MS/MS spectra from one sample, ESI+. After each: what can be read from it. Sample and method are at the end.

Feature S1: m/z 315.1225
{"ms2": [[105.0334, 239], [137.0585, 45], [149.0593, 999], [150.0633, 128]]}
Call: Likely Diethylene glycol dibenzoate, O=C(OCCOCCOC(=O)c1ccccc1)c1ccccc1 or a close isomer (C18H18O5, [M+H]+). Retention time: 345 s.
Annotated peaks: 105.0334: C7H5O+; 149.0593: C9H9O2+
Ranked candidates for C18H18O5 [M+H]+: Diethylene glycol dibenzoate, O=C(OCCOCCOC(=O)c1ccccc1)c1ccccc1 (42%); something else (58%)

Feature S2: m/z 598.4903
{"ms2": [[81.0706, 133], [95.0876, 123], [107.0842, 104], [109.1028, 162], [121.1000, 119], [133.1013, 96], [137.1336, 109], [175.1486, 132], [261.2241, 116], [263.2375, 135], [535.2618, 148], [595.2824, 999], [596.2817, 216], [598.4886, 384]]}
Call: Small ions: 133.1013 C10H13+. No formula scored well. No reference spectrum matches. Retention time: 531 s.

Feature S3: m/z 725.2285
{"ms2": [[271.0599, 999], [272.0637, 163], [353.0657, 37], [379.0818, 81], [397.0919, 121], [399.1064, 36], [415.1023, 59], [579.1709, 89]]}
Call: Likely Ligustroflavone, CC1OC(OCC2OC(Oc3cc(O)c4c(=O)cc(-c5ccc(O)cc5)oc4c3)C(OC3OC(C)C(O)C(O)C3O)C(O)C2O)C(O)C(O)C1O or a close isomer (C33H40O18, [M+H]+). Class: Flavonoids. Retention time: 236 s.
Annotated peaks: 271.0599: C15H11O5+; 379.0818: C21H15O7+; 397.0919: C21H17O8+; 415.1023: C21H19O9+; 579.1709: C27H31O14+
Ranked candidates for C33H40O18 [M+H]+: Ligustroflavone, CC1OC(OCC2OC(Oc3cc(O)c4c(=O)cc(-c5ccc(O)cc5)oc4c3)C(OC3OC(C)C(O)C(O)C3O)C(O)C2O)C(O)C(O)C1O (18%); something else (82%)

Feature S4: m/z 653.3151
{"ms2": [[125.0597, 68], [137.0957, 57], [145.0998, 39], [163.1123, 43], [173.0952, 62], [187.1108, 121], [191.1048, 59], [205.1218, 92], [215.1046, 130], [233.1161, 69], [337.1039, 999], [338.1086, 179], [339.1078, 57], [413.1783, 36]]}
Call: Small ions: 137.0957 C9H13O+, 125.0597 C7H9O2+. No formula scored well. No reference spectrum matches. Retention time: 279 s.

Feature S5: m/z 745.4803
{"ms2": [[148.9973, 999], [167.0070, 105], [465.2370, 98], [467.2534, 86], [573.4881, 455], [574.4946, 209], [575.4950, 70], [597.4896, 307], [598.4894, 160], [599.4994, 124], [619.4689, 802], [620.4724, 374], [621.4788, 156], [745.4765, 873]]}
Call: Ion C41H71NaO8P+, likely [M+Na]+ of C41H71O8P; structure open. Retention time: 537 s.
Annotated peaks: 148.9973: C2H7NaO4P+; 167.0070: C2H9NaO5P+; 465.2370: C23H39NaO6P+; 467.2534: C23H41NaO6P+; 573.4881: C37H65O4+; 599.4994: C37H68NaO4+; 745.4765: C41H71NaO8P+ precursor
Ranked candidates for C41H71O8P [M+Na]+: CCC=CCC=CCC=CCCCCCCCC(=O)OC(COC(=O)CCCCCCCC=CCC=CCCCCC)COP(=O)(O)OCC (30%); CCC=CCC=CCC=CCCCCCCCCCC(=O)OC(COC(=O)CCCCCCCC=CCC=CCCC)COP(=O)(O)OCC (3%); something else (67%)

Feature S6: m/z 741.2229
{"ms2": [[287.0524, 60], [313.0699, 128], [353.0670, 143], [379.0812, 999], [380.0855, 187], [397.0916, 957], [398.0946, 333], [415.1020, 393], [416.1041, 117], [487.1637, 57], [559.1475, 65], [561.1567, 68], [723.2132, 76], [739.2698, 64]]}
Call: [M+H]+ of C33H40O19; a weak lead is CC1OC(OC2C(c3c(OC4OC(CO)C(O)C(O)C4O)cc4oc(-c5ccc(O)cc5)cc(=O)c4c3O)OC(CO)C(O)C2O)C(O)C(O)C1O or something close to it. Class: Flavonoids. Retention time: 234 s.
Annotated peaks: 313.0699: C17H13O6+; 379.0812: C21H15O7+; 397.0916: C21H17O8+; 415.1020: C21H19O9+; 723.2132: C33H39O18+

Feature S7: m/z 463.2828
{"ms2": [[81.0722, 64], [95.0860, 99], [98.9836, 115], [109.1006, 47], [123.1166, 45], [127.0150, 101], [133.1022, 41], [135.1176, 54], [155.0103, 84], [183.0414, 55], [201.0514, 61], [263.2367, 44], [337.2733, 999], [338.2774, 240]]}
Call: [M+H]+ of C23H43O7P; a weak lead is CCCCCC=CCC=CCCCCCCCC(=O)OCC(O)COP(=O)(O)OCC or something close to it. Class: Glycerophospholipids. Retention time: 447 s.
Annotated peaks: 95.0860: C7H11+; 98.9836: H4O4P+; 109.1006: C8H13+; 123.1166: C9H15+; 127.0150: C2H8O4P+; 135.1176: C10H15+; 155.0103: C3H8O5P+; 183.0414: C5H12O5P+; 201.0514: C5H14O6P+; 263.2367: C18H31O+; 337.2733: C21H37O3+
Ranked candidates for C23H43O7P [M+H]+: CCCCCC=CCC=CCCCCCCCC(=O)OCC(O)COP(=O)(O)OCC (41%); CCCCCC=CCC=CCCCCCCCC(=O)OC(CO)COP(=O)(O)OCC (in silico) (5%); something else (54%)

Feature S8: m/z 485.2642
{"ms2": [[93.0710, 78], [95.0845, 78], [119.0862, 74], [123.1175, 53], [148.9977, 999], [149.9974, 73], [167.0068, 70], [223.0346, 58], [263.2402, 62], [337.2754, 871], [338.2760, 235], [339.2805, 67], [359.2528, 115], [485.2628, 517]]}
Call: [M+Na]+ of C23H43O7P; a weak lead is CCCCCC=CCC=CCCCCCCCC(=O)OCC(O)COP(=O)(O)OCC or something close to it. Retention time: 447 s.

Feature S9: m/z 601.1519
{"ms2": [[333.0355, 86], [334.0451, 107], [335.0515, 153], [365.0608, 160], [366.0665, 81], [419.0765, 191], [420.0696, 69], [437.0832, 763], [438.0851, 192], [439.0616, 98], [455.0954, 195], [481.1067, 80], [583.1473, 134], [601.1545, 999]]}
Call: Likely Vitexin-2''-O-rhamnoside, CC1OC(OC2C(c3c(O)cc(O)c4c(=O)cc(-c5ccc(O)cc5)oc34)OC(CO)C(O)C2O)C(O)C(O)C1O or a close isomer (C27H30O14, [M+Na]+). Retention time: 265 s.

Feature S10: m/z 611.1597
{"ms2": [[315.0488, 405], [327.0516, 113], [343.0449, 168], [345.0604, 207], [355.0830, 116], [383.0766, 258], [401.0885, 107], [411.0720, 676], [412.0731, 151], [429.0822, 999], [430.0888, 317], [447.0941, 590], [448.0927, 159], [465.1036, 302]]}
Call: The ion is C27H31O16+. Retention time: 233 s.

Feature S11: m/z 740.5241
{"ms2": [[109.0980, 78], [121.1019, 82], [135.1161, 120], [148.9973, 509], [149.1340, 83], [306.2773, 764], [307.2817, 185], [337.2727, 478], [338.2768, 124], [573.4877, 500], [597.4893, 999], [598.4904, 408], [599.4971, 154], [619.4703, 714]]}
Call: Best ion formula, uncertain: C41H75NO8P+. Retention time: 516 s.

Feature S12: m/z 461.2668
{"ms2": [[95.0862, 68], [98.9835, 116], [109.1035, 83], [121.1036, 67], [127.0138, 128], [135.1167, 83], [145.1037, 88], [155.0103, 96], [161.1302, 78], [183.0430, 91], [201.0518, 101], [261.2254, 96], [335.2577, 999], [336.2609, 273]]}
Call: [M+H]+ of C23H41O7P; a weak lead is CCC=CCC=CCC=CCCCCCCCC(=O)OCC(O)COP(=O)(O)OCC or something close to it. Class: Glycerophospholipids. This scan alone may not settle the call. Retention time: 426 s.
Annotated peaks: 95.0862: C7H11+; 98.9835: H4O4P+; 135.1167: C10H15+; 155.0103: C3H8O5P+; 201.0518: C5H14O6P+; 335.2577: C21H35O3+
Ranked candidates for C23H41O7P [M+H]+: CCC=CCC=CCC=CCCCCCCCC(=O)OCC(O)COP(=O)(O)OCC (39%); CCC=CCC=CCC=CCCCCCCCC(=O)OC(CO)COP(=O)(O)OCC (in silico) (3%); something else (58%)

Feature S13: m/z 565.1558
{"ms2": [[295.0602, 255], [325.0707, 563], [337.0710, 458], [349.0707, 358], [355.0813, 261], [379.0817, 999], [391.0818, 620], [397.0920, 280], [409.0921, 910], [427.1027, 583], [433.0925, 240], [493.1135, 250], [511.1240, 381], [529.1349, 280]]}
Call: The ion is C26H29O14+. Retention time: 212 s.
Annotated peaks: 295.0602: C17H11O5+; 325.0707: C18H13O6+; 337.0710: C19H13O6+; 355.0813: C19H15O7+; 397.0920: C21H17O8+; 427.1027: C22H19O9+; 433.0925: C24H17O8+; 493.1135: C26H21O10+; 511.1240: C26H23O11+; 529.1349: C26H25O12+

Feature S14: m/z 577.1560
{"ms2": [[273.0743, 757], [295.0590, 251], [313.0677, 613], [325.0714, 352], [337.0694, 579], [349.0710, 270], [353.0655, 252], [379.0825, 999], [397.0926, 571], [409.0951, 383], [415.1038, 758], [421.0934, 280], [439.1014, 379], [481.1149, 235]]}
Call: The ion is C27H29O14+. Retention time: 236 s.

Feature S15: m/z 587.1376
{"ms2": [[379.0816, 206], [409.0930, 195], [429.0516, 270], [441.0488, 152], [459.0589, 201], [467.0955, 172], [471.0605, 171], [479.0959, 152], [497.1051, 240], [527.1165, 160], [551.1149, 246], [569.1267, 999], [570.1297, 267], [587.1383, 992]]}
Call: Likely Schaftoside, O=c1cc(-c2ccc(O)cc2)oc2c(C3OCC(O)C(O)C3O)c(O)c(C3OC(CO)C(O)C(O)C3O)c(O)c12 or a close isomer (C26H28O14, [M+Na]+). Retention time: 211 s.
Annotated peaks: 379.0816: C21H15O7+; 409.0930: C22H17O8+; 467.0955: C22H20NaO10+; 497.1051: C23H22NaO11+; 527.1165: C24H24NaO12+; 569.1267: C26H26NaO13+; 587.1383: C26H28NaO14+ precursor
Ranked candidates for C26H28O14 [M+Na]+: Schaftoside, O=c1cc(-c2ccc(O)cc2)oc2c(C3OCC(O)C(O)C3O)c(O)c(C3OC(CO)C(O)C(O)C3O)c(O)c12 (11%); Apigenin 6-C-glucoside 8-C-arabinoside, O=c1cc(-c2ccc(O)cc2)oc2c(C3OC(CO)C(O)C3O)c(O)c(C3OC(CO)C(O)C(O)C3O)c(O)c12 (6%); Isoschaftoside, O=c1cc(-c2ccc(O)cc2)oc2c(C3OC(CO)C(O)C(O)C3O)c(O)c(C3OCC(O)C(O)C3O)c(O)c12 (5%); something else (78%)

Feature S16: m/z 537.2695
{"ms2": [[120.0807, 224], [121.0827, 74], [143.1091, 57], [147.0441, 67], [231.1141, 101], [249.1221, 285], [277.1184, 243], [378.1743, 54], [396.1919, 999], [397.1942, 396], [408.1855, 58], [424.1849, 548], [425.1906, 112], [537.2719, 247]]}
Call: Ion C29H37N4O6+, likely [M+H]+ of C29H36N4O6; structure open. Retention time: 270 s.
Annotated peaks: 120.0807: C8H10N+; 147.0441: C9H7O2+; 277.1184: C14H17N2O4+; 396.1919: C22H26N3O4+; 537.2719: C29H37N4O6+ precursor

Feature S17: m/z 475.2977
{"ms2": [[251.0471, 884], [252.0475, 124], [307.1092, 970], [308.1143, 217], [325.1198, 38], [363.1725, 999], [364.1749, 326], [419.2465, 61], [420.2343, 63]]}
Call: Ion C28H44O4P+, likely [M+H]+ of C28H43O4P; structure open. Class: Organic phosphoric acids and derivatives. Retention time: 501 s.
Annotated peaks: 251.0471: C12H12O4P+; 307.1092: C16H20O4P+; 363.1725: C20H28O4P+
Ranked candidates for C28H43O4P [M+H]+: bis(2,4-ditert-butylphenyl) hydrogen phosphate, CC(C)(C)c1ccc(OP(=O)(O)Oc2ccc(C(C)(C)C)cc2C(C)(C)C)c(C(C)(C)C)c1 (30%); bis(2,6-ditert-butylphenyl) hydrogen phosphate, CC(C)(C)c1cccc(C(C)(C)C)c1OP(=O)(O)Oc1c(C(C)(C)C)cccc1C(C)(C)C (7%); CC(C)(C)CC(C)(C)c1ccc(OP(=O)(O)Oc2ccc(C(C)(C)CC(C)(C)C)cc2)cc1 (4%); bis(3,5-ditert-butylphenyl) hydrogen phosphate, CC(C)(C)c1cc(OP(=O)(O)Oc2cc(C(C)(C)C)cc(C(C)(C)C)c2)cc(C(C)(C)C)c1 (3%); something else (56%)

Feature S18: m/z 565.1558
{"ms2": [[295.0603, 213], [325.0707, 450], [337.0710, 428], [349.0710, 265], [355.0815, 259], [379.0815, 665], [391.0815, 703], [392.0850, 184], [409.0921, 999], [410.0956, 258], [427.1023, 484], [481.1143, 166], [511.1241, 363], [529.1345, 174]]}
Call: The ion is C26H29O14+. Retention time: 209 s.

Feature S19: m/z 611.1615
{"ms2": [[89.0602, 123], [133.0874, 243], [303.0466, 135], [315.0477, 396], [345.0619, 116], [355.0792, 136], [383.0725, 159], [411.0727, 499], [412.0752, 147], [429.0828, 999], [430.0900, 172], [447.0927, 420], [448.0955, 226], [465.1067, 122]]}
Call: The ion is C27H31O16+. Retention time: 234 s.

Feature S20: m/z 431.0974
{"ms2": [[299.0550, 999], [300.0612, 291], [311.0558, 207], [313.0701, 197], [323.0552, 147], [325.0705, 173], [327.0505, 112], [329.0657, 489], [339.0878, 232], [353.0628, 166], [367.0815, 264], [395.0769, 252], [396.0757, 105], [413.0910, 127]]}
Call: Ion C21H19O10+, likely [M+H]+ of C21H18O10; structure open. Class: Flavonoids. Retention time: 252 s.
Annotated peaks: 299.0550: C16H11O6+; 311.0558: C17H11O6+; 313.0701: C17H13O6+; 323.0552: C18H11O6+; 325.0705: C18H13O6+; 327.0505: C17H11O7+; 329.0657: C17H13O7+; 367.0815: C20H15O7+; 395.0769: C21H15O8+
Ranked candidates for C21H18O10 [M+H]+: Derhamnosylmaysin, CC1OC(c2c(O)cc3oc(-c4ccc(O)c(O)c4)cc(=O)c3c2O)C(O)C(O)C1=O (12%); something else (88%)

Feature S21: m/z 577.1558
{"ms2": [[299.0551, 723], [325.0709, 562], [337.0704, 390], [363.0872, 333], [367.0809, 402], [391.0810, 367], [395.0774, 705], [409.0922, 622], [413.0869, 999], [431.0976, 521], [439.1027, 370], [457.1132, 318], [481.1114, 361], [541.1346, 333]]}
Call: Ion C27H29O14+, likely [M+H]+ of C27H28O14; structure open. Retention time: 245 s.
Annotated peaks: 299.0551: C16H11O6+; 325.0709: C18H13O6+; 337.0704: C19H13O6+; 363.0872: C21H15O6+; 367.0809: C20H15O7+; 409.0922: C22H17O8+; 413.0869: C21H17O9+; 431.0976: C21H19O10+; 439.1027: C23H19O9+; 457.1132: C23H21O10+; 541.1346: C27H25O12+

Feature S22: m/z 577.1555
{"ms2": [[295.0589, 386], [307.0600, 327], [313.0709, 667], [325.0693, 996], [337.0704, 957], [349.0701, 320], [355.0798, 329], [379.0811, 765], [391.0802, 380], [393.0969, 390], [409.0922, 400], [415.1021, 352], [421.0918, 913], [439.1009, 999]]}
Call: Ion C27H29O14+, likely [M+H]+ of C27H28O14; structure open. Retention time: 234 s.

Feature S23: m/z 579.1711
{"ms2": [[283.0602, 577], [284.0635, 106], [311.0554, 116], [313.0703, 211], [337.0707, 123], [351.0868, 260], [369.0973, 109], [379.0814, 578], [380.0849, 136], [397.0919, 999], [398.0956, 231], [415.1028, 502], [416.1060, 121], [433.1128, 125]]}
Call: Likely isovitexin 2''-O-rhamnoside, CC1OC(OC2C(c3c(O)cc4oc(-c5ccc(O)cc5)cc(=O)c4c3O)OC(CO)C(O)C2O)C(O)C(O)C1O or a close isomer (C27H30O14, [M+H]+). Retention time: 260 s.
Annotated peaks: 283.0602: C16H11O5+; 311.0554: C17H11O6+; 313.0703: C17H13O6+; 337.0707: C19H13O6+; 351.0868: C20H15O6+; 369.0973: C20H17O7+; 397.0919: C21H17O8+; 415.1028: C21H19O9+; 433.1128: C21H21O10+

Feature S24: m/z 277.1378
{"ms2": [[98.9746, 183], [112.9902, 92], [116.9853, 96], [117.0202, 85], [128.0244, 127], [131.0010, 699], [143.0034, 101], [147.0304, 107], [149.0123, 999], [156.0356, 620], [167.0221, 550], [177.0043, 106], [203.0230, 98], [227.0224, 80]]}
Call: Reads as calcium adduct ion (CaC11H27NO2S+). Retention time: 406 s.

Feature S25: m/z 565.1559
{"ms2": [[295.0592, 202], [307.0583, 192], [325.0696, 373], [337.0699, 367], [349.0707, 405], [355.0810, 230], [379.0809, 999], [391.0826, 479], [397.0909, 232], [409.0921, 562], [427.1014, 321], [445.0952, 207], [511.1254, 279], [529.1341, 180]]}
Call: The ion is C26H29O14+. Retention time: 204 s.

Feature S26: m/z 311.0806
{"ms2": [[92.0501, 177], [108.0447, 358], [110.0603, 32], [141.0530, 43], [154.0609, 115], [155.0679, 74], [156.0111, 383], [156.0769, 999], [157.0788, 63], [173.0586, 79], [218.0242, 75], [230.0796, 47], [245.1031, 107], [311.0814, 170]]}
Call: [M+H]+ of C12H14N4O4S, probably Sulfadimethoxine, COc1cc(NS(=O)(=O)c2ccc(N)cc2)nc(OC)n1. Retention time: 263 s.
Annotated peaks: 92.0501: C6H6N+ (piece *c1ccc(N)cc1); 108.0447: C6H6NO+; 154.0609: C6H8N3O2+ (piece *Nc1cc(OC)nc(OC)n1); 156.0111: C6H6NO2S+ (piece *S(=O)(=O)c1ccc(N)cc1); 156.0769: C6H10N3O2+ (piece *Nc1cc(OC)nc(OC)n1); 245.1031: C12H13N4O2+; 311.0814: C12H15N4O4S+ precursor
Ranked candidates for C12H14N4O4S [M+H]+: Sulfadimethoxine, COc1cc(NS(=O)(=O)c2ccc(N)cc2)nc(OC)n1 (79%); sulphamoprine, COc1cc(OC)nc(NS(=O)(=O)c2ccc(N)cc2)n1 (9%); Sulfadoxine, COc1ncnc(NS(=O)(=O)c2ccc(N)cc2)c1OC (5%); something else (7%)

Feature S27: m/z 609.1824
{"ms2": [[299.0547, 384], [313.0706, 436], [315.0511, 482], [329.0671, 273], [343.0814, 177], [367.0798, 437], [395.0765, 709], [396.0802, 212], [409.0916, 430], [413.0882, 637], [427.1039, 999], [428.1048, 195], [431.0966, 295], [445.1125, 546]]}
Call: The ion is C28H33O15+. Retention time: 265 s.

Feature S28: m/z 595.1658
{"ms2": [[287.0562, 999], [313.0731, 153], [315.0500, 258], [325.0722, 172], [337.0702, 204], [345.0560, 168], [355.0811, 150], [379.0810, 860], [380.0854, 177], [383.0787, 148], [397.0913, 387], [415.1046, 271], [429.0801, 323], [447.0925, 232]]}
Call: The ion is C27H31O15+. Retention time: 234 s.

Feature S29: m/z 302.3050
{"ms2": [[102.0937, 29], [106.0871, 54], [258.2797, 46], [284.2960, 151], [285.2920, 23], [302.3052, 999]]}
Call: The ion is C18H40NO2+. Retention time: 385 s.

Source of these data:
Source given for the study: food metagenome
MS platform: maXis
This injection: setting: food; material: mushroom plant leaf; extract: ethanol; food type: Mushroom_plant; method: C18 RP-UHPLC, positive mode, Bruker maXis Impact
Data set: GFOP - Food subset - Ion Identity Networking
Accession: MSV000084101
